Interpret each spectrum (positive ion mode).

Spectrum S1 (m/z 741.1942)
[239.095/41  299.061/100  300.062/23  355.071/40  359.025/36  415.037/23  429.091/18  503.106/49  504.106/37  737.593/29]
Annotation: Likely siloxane background ion. This scan alone may not settle the call. Retention 6.4 min.

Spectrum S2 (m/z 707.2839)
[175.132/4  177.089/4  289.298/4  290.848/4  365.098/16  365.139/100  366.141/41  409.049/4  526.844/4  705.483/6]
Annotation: Tentative composition C40H44NaO10+. Another ion of the same compound would help confirm this. Retention 6.6 min.

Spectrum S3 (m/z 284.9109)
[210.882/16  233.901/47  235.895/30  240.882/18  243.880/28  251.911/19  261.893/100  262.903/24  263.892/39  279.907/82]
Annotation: Likely inorganic or metal-containing ion. This scan alone may not settle the call. Retention 6.7 min.

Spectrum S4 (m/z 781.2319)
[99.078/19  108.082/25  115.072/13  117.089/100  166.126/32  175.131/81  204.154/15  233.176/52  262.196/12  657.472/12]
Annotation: Fragments with one fitting formula: 108.082 C7H10N+. Retention 6.8 min.

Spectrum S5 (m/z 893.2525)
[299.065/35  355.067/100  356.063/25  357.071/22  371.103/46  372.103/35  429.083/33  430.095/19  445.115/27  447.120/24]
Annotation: Likely siloxane background ion. This scan alone may not settle the call. Retention 6.8 min.

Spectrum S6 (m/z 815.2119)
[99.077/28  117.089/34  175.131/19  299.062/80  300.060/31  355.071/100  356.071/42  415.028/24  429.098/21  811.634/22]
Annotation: Likely siloxane background ion. This scan alone may not settle the call. Retention 6.9 min.

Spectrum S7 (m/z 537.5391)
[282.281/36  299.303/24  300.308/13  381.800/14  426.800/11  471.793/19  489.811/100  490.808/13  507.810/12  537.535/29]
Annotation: Tentative composition C34H69N2O2+. This scan alone may not settle the call. Some main peaks are unassigned, so the spectrum may be mixed. Retention 6.9 min.

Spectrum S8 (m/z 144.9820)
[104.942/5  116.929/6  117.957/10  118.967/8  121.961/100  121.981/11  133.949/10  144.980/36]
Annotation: Tentative composition C2H7ClO3P+. This scan alone may not settle the call. Some main peaks are unassigned, so the spectrum may be mixed. Retention 6.9 min.

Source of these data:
MS platform: maXis
Run type: blank
Data set: DrugMetabolism
